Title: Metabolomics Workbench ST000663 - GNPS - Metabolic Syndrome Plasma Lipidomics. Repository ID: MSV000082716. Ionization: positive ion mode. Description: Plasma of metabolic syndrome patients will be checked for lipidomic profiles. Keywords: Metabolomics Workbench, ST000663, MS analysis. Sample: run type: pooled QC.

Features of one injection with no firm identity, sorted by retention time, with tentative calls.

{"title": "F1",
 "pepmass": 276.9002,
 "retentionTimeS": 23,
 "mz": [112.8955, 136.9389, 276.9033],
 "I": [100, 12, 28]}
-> Reads as salt cluster ion (C4H6O4ClNa2K2+).

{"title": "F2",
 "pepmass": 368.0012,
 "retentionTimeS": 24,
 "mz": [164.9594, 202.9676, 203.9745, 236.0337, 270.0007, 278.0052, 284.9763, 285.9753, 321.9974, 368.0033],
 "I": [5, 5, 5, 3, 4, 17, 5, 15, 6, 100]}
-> Likely inorganic or metal-containing ion.

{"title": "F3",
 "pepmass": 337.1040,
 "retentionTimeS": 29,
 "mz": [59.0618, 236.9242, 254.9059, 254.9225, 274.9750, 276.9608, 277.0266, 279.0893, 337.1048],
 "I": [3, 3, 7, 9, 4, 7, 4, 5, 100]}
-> Tentative composition C18H18NaO5+. This ion alone may not settle the call.

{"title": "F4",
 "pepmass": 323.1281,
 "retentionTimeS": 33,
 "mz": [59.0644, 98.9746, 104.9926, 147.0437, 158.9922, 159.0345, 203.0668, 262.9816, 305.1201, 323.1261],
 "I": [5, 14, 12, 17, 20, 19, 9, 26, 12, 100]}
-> Tentative composition C20H19O4+. A better scan would help confirm this.

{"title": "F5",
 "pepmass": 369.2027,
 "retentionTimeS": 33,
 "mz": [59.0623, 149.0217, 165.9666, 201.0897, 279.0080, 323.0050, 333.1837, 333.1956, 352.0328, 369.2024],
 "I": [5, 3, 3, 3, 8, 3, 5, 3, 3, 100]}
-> Mass differences fit 2 H2O to 333.1837.

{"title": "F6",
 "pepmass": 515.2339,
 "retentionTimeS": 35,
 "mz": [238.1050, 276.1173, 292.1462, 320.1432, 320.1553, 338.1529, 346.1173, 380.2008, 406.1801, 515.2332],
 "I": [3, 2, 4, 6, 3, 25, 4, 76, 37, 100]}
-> Likely formula C31H31FN2O4 ([M+H]+, ion C31H32FN2O4+).
Ranked candidates for C31H31FN2O4 [M+H]+: CC(C)c1c(C(=O)Nc2ccc(O)cc2)c(-c2ccccc2)c(-c2ccc(F)cc2)n1CCCCC(=O)O (in silico) (16%) | something else (84%)
Peak assignments: 338.1529 = C24H20NO+ | 515.2332 = precursor

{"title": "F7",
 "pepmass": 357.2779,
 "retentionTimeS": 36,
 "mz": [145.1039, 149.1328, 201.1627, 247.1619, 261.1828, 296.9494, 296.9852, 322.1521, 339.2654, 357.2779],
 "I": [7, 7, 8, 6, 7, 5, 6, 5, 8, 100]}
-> Ion formula C24H37O2+; adduct and structure open. May be an in-source fragment.

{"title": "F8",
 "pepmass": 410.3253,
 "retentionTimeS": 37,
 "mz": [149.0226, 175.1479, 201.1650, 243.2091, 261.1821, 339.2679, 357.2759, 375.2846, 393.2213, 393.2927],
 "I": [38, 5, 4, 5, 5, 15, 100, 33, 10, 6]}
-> Ion formula C24H44NO4+; adduct and structure open.

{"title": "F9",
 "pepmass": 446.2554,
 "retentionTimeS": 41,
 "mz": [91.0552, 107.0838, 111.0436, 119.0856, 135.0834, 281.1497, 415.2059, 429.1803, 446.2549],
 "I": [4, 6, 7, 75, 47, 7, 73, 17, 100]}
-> Low-mass fragments fit 119.0856 C9H11+, 91.0552 C7H7+.

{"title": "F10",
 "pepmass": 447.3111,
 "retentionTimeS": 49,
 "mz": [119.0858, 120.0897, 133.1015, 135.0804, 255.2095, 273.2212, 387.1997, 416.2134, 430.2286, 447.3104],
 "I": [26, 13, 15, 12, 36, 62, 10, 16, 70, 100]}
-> Low-mass fragments fit 133.1015 C10H13+, 119.0858 C9H11+.

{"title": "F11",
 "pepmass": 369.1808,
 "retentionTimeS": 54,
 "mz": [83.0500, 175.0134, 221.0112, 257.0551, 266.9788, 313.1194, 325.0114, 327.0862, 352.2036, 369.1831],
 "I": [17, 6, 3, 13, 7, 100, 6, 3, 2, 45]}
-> Tentative composition C21H25N2O4+.
Peak assignments: 83.0500 = C5H7O+ | 257.0551 = C13H9N2O4+ | 313.1194 = C17H17N2O4+ | 369.1831 = precursor

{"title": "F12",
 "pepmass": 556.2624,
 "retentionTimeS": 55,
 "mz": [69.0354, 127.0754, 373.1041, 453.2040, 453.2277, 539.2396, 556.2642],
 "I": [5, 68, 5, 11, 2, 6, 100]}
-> Likely formula C29H34N2O8 ([M+NH4]+, ion C29H38N3O8+). Class: Benzene and substituted derivatives.
Ranked candidates for C29H34N2O8 [M+NH4]+: C=C(C)C(=O)OCCCOC(=O)Nc1ccc(Cc2ccc(NC(=O)OCCCOC(=O)C(=C)C)cc2)cc1 (20%) | C=C(C)C(=O)OCC(C)OC(=O)Nc1ccc(Cc2ccc(NC(=O)OC(C)COC(=O)C(=C)C)cc2)cc1 (16%) | something else (64%)
Peak assignments: 127.0754 = C7H11O2+ | 373.1041 = C18H17N2O7+ | 453.2040 = C25H29N2O6+ | 539.2396 = C29H35N2O8+ | 556.2642 = precursor

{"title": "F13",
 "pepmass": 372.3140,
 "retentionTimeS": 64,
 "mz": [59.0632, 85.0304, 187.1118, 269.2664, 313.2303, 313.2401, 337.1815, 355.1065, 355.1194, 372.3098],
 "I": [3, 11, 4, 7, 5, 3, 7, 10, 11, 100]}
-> Mass differences fit C3H9N to 313.2401.

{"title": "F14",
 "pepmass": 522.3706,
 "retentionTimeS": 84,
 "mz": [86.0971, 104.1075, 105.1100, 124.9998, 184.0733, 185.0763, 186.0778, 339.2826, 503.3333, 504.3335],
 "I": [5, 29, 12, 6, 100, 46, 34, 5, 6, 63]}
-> Low-mass fragments fit 104.1075 C5H14NO+, 86.0971 C5H12N+.

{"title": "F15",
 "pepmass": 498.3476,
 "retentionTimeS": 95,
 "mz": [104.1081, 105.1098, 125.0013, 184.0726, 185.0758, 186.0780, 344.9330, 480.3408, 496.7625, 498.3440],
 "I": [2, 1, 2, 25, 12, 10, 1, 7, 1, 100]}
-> Tentative composition C24H51NO7P+. The selected precursor is its M+2 isotope peak.

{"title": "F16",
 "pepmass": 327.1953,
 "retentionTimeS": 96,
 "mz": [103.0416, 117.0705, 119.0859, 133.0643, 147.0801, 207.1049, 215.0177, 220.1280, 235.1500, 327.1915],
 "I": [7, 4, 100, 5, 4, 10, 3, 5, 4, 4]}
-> Tentative composition C21H27O3+.
Peak assignments: 119.0859 = C9H11+ | 133.0643 = C9H9O+

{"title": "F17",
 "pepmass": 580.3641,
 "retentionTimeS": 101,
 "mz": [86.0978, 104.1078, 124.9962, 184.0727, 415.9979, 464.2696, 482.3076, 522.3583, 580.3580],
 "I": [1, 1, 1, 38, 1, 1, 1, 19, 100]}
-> Candidate ion formulas, none certain: C35H50NO6+ (score 0.14, explains 84%).

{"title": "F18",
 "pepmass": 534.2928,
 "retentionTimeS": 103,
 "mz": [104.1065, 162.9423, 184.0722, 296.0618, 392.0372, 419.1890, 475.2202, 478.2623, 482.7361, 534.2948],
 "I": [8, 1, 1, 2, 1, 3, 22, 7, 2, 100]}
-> Likely formula C24H50NO7P ([M+K]+, ion C24H50KNO7P+). Class: Glycerophospholipids.
Peak assignments: 104.1065 = C5H14NO+ | 184.0722 = C5H15NO4P+ | 475.2202 = C21H41KO7P+ | 534.2948 = precursor

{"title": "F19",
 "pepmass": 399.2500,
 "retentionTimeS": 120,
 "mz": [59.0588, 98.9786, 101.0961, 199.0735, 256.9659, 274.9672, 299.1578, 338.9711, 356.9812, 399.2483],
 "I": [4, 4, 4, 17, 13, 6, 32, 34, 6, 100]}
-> Tentative composition C18H40O7P+. A better scan would help confirm this.

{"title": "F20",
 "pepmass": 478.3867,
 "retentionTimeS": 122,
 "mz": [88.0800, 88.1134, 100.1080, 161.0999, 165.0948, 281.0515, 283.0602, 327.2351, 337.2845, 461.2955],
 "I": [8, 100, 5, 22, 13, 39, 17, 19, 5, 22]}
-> Tentative composition C29H52NO4+.

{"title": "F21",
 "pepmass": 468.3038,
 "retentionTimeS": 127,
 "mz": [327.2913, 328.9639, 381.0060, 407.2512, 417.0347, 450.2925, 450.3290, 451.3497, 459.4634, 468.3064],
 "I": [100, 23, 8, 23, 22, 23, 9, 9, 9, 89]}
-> Mass differences fit H2O to 450.2925. Candidate ion formulas, none certain: C28H42N3OS+ (score 0.44, explains 38%).

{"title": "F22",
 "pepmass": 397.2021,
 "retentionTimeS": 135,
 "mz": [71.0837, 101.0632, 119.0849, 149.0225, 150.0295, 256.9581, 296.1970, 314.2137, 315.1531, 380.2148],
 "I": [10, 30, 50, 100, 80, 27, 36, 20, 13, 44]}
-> Low-mass fragments fit 150.0295 C6H4N3O2+, 119.0849 C9H11+.

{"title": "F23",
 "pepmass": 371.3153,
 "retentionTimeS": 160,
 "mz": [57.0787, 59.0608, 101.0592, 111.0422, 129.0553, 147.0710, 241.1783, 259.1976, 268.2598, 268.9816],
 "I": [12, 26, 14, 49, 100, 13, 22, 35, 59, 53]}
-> Low-mass fragments fit 129.0553 C6H9O3+, 59.0608 C2H7N2+.

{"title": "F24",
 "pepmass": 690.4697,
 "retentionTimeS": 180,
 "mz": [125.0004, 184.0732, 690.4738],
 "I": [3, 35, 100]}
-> Tentatively the lipid PC 28:2;O (C36H68NO9P, [M+H]+).
Peak assignments: 125.0004 = C2H6O4P+ | 184.0732 = C5H15NO4P+ | 690.4738 = precursor

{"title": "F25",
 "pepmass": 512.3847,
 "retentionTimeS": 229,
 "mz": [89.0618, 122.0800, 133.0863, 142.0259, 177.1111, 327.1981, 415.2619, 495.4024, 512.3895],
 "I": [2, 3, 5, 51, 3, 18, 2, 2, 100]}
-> Low-mass fragments fit 133.0863 C6H13O3+. Candidate ion formulas, none certain: C29H55NO4P+ (score 0.16, explains 72%).

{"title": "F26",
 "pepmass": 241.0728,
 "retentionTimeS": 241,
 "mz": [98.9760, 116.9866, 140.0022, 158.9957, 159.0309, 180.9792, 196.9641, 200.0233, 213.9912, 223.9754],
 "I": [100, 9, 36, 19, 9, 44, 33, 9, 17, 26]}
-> Likely metal adduct ion.

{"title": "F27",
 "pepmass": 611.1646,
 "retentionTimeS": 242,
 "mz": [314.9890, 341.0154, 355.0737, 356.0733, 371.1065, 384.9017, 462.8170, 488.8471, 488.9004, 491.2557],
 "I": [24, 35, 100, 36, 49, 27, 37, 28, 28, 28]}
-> Likely siloxane background ion. A better scan would help confirm this.

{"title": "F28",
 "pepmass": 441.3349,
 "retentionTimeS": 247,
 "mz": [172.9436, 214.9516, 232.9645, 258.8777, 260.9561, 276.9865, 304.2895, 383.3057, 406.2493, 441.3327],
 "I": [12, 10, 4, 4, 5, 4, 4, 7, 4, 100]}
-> Tentative composition C27H46NaO3+. This ion alone may not settle the call.

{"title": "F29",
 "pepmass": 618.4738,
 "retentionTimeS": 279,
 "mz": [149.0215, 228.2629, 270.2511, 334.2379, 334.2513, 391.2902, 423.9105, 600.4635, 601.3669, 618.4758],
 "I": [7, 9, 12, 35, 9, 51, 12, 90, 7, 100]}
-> Likely formula C34H67NO6S ([M+H]+, ion C34H68NO6S+). Class: Fatty Acyls. A better scan would help confirm this.
Ranked candidates for C34H67NO6S [M+H]+: CCCCCCC=CCCC(O)C(=O)NC(CS(=O)(=O)O)C(O)CCCCCCCCCCCCCCCCCCC (11%) | CCCCCCCCCCC=CCCCCCCCCC(O)C(=O)NC(CS(=O)(=O)O)C(O)CCCCCCCCC (4%) | CCCCCCCCC=CCCCCC(O)C(=O)NC(CS(=O)(=O)O)C(O)CCCCCCCCCCCCCCC (4%) | CCCCCCCCCCCCC=CCCCCCCCCC(O)C(=O)NC(CS(=O)(=O)O)C(O)CCCCCCC (4%) | CCCCCCCCCCCC=CCCCCCCCCC(O)C(=O)NC(CS(=O)(=O)O)C(O)CCCCCCCC (4%) | something else (73%)
Peak assignments: 334.2379 = C20H32NO3+ | 334.2513 = C24H32N+ | 391.2902 = C21H43O4S+ | 600.4635 = C34H66NO5S+ | 618.4758 = precursor

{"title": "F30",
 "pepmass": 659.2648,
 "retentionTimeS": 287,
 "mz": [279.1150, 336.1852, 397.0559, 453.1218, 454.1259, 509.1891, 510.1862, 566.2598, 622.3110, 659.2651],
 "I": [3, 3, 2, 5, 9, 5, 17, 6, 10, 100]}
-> Tentative composition C33H50KO7P2+.
Peak assignments: 510.1862 = C27H37KO3P2+• | 659.2651 = precursor

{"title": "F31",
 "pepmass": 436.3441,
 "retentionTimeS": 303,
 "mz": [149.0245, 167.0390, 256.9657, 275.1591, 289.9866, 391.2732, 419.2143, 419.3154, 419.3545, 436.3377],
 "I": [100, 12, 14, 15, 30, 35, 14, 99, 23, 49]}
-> Likely formula C26H42O4 ([M+NH4]+, ion C26H46NO4+). A better scan would help confirm this.
Peak assignments: 149.0245 = C8H5O3+ | 419.3154 = C26H43O4+ | 436.3377 = precursor

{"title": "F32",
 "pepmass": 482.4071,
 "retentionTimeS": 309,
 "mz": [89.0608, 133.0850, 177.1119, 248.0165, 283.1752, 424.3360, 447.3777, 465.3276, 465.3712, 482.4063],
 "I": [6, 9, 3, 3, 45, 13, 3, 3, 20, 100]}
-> Tentative composition C25H56NO7+. A better scan would help confirm this.
Ranked candidates for C25H52O7 [M+NH4]+: CCCCCCCCCCCCCOCCOCCOCCOCCOCCOCCO (8%) | CCCCCCCCCCCC(C)OCCOCCOCCOCCOCCOCCO (in silico) (4%) | something else (88%)
Peak assignments: 283.1752 = C12H27O7+ | 482.4063 = precursor

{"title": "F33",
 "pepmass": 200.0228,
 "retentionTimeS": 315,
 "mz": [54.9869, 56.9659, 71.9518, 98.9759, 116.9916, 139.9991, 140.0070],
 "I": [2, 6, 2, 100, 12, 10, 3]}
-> Reads as calcium adduct ion (CaC6H10NO4+).

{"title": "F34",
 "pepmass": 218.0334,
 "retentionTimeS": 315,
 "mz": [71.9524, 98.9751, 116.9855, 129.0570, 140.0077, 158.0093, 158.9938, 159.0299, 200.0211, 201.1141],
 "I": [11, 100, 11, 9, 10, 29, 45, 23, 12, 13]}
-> Reads as calcium adduct ion (CaC6H12NO5+).
